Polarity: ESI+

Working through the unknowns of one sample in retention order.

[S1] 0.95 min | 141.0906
1) 85.0620 (I=0.09)
2) 97.0644 (I=1.00) [C6H9O+]
3) 97.0968 (I=0.06)
4) 100.0339 (I=0.05)
5) 107.0839 (I=0.05)
6) 109.0408 (I=0.08)
7) 113.0952 (I=0.22) [C7H13O+]
8) 113.9679 (I=0.04)
9) 118.0471 (I=0.10)
10) 123.0792 (I=0.20) [C8H11O+]
11) 125.0962 (I=0.18)
12) 129.0357 (I=0.05)
13) 130.0517 (I=0.04)
14) 141.0905 (I=0.76) [C8H13O2+ (precursor)]
Result: The ion is C8H13O2+. A better scan would help confirm this. (p = 0.97)

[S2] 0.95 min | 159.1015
1) 79.0346 (I=0.03)
2) 81.0684 (I=0.07)
3) 93.0682 (I=0.03)
4) 95.0841 (I=0.03)
5) 97.0468 (I=0.06)
6) 97.0646 (I=0.33) [C6H9O+]
7) 97.1231 (I=0.03)
8) 99.0818 (I=0.07)
9) 123.0788 (I=0.04)
10) 138.0239 (I=0.04)
11) 141.0912 (I=1.00) [C8H13O2+]
12) 142.0983 (I=0.03)
13) 149.0464 (I=0.03)
14) 159.0999 (I=0.10) [C8H15O3+ (precursor)]
Result: C8H15O3+; most likely C8H14O3 as [M+H]+. No structure assigned. A better scan would help confirm this. (p = 0.81)

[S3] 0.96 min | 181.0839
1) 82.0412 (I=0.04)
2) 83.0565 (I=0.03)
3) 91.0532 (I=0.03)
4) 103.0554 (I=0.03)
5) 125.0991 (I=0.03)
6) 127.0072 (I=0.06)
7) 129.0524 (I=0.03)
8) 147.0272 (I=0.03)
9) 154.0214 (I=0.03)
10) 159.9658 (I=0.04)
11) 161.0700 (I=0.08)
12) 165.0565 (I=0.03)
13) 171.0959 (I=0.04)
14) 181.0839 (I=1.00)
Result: Tentative composition C8H14NaO3+. A better scan would help confirm this.

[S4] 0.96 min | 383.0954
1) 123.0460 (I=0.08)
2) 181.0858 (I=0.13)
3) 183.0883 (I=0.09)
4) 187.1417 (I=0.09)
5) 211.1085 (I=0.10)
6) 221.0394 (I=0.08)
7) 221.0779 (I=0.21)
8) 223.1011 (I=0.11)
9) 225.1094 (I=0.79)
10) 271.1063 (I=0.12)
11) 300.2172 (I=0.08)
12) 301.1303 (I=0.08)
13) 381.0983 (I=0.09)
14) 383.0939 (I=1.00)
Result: Tentative composition C15H20NaO10+. This ion alone may not settle the call.

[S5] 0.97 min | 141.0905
1) 85.0234 (I=0.06)
2) 85.0630 (I=0.08)
3) 95.0861 (I=0.12) [C7H11+]
4) 97.0315 (I=0.05)
5) 97.0641 (I=1.00) [C6H9O+]
6) 97.1051 (I=0.05)
7) 107.0844 (I=0.06)
8) 113.0945 (I=0.22)
9) 118.0439 (I=0.08)
10) 123.0798 (I=0.10) [C8H11O+]
11) 125.0194 (I=0.04)
12) 125.0982 (I=0.09)
13) 127.0509 (I=0.07)
14) 141.0908 (I=0.92) [C8H13O2+ (precursor)]
Result: The ion is C8H13O2+. A better scan would help confirm this. (p = 0.97)

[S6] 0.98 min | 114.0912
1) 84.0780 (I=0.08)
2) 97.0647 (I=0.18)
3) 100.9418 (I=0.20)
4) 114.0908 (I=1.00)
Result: The ion is C6H12NO+.

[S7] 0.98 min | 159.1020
1) 79.0521 (I=0.05)
2) 81.0716 (I=0.07)
3) 93.0671 (I=0.04)
4) 95.0833 (I=0.13)
5) 97.0643 (I=0.77) [C6H9O+]
6) 99.0802 (I=0.14) [C6H11O+]
7) 112.0874 (I=0.05)
8) 113.0967 (I=0.07) [C7H13O+]
9) 123.0779 (I=0.12)
10) 135.9508 (I=0.04)
11) 139.0764 (I=0.05)
12) 141.0904 (I=1.00) [C8H13O2+]
13) 142.0940 (I=0.10)
14) 159.1022 (I=0.14) [C8H15O3+ (precursor)]
Result: C8H15O3+; most likely C8H14O3 as [M+H]+. No structure assigned. A better scan would help confirm this. (p = 0.82)

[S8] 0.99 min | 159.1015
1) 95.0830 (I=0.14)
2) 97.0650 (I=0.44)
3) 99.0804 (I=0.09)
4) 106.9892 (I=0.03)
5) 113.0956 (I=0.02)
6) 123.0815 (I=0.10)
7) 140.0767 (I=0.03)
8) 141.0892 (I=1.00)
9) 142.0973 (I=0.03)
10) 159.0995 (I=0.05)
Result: The ion is C8H15O3+. A better scan would help confirm this.

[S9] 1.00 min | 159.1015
1) 81.0731 (I=0.03)
2) 95.0835 (I=0.06)
3) 97.0630 (I=0.51)
4) 99.0763 (I=0.16)
5) 112.0583 (I=0.03)
6) 113.0966 (I=0.04) [C7H13O+]
7) 123.0808 (I=0.13) [C8H11O+]
8) 125.0116 (I=0.03)
9) 140.0898 (I=0.03)
10) 141.0911 (I=1.00) [C8H13O2+]
11) 141.1678 (I=0.03)
12) 142.0937 (I=0.05)
13) 148.9830 (I=0.03)
14) 159.1010 (I=0.20) [C8H15O3+ (precursor)]
Result: C8H15O3+; most likely C8H14O3 as [M+H]+. No structure assigned. A better scan would help confirm this. (p = 0.82)

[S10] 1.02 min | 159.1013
1) 81.0693 (I=0.07) [C6H9+]
2) 84.0472 (I=0.02)
3) 97.0641 (I=0.30) [C6H9O+]
4) 99.0810 (I=0.10) [C6H11O+]
5) 123.0791 (I=0.13) [C8H11O+]
6) 141.0903 (I=1.00) [C8H13O2+]
7) 142.0935 (I=0.06)
8) 159.1027 (I=0.14) [C8H15O3+ (precursor)]
Result: C8H15O3+; most likely C8H14O3 as [M+H]+. No structure assigned. A better scan would help confirm this. (p = 0.82)

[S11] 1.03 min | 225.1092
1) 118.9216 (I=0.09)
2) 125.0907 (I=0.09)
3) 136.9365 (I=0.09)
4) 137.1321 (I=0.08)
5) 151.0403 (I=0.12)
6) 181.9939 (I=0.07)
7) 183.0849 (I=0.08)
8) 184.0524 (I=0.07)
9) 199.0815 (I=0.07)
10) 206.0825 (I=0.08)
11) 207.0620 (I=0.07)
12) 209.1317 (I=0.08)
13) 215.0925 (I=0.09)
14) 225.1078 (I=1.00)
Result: Tentative composition C10H18NaO4+. A better scan would help confirm this.

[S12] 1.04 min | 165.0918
1) 81.0703 (I=0.08) [C6H9+]
2) 83.0118 (I=0.09) [C4H3O2+]
3) 84.9629 (I=0.13)
4) 107.0490 (I=0.12) [C7H7O+]
5) 117.0415 (I=0.08)
6) 120.0870 (I=0.09)
7) 123.0802 (I=1.00) [C8H11O+]
8) 142.0275 (I=0.08)
9) 146.0634 (I=0.09)
10) 146.0947 (I=0.08)
11) 148.1121 (I=0.26)
12) 152.0586 (I=0.09)
13) 154.0517 (I=0.08)
14) 165.0906 (I=0.38) [C10H13O2+ (precursor)]
Result: Tentative composition C10H13O2+. A better scan would help confirm this. (p = 0.52)

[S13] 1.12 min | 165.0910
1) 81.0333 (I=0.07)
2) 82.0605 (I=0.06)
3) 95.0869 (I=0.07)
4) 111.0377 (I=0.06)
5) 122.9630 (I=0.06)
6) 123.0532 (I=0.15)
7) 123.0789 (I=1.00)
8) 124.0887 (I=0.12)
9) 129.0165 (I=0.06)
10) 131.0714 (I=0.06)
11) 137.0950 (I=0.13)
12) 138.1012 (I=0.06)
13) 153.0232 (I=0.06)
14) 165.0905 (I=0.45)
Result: The ion is C10H13O2+. A better scan would help confirm this. Some main peaks are unassigned, so the spectrum may be mixed.

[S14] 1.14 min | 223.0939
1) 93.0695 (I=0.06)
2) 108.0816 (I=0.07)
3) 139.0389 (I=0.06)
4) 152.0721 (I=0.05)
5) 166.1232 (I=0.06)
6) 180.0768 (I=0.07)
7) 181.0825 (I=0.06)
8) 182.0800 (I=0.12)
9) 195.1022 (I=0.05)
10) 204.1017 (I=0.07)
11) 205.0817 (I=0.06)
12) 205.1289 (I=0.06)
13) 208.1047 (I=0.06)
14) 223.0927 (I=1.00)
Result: Tentative composition C10H16NaO4+. A better scan would help confirm this.

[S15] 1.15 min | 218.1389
1) 95.0458 (I=0.06)
2) 99.0486 (I=0.06)
3) 123.0803 (I=0.06) [C8H11O+]
4) 125.0551 (I=0.07)
5) 126.0632 (I=0.05)
6) 133.0226 (I=0.06)
7) 145.0159 (I=0.07)
8) 155.1076 (I=0.11)
9) 165.0923 (I=0.21)
10) 167.1055 (I=0.11)
11) 183.1009 (I=1.00) [C10H15O3+]
12) 184.1060 (I=0.09)
13) 185.1160 (I=0.09)
14) 201.1109 (I=0.23) [C10H17O4+]
Result: C10H20NO4+; most likely C10H16O4 as [M+NH4]+. No structure assigned. A better scan would help confirm this. (p = 0.92).
Ranked candidates for C10H16O4 [M+NH4]+: 6,9-dioxo-decanoic acid, CC(=O)CCC(=O)CCCCC(=O)O 0.06 | 2-[1-(carboxymethyl)cyclohexyl]acetic acid, O=C(O)CC1(CC(=O)O)CCCCC1 0.04 | CC12CCC3(C)C(C)(OOC3(C)O1)O2 0.03 | not listed 0.87
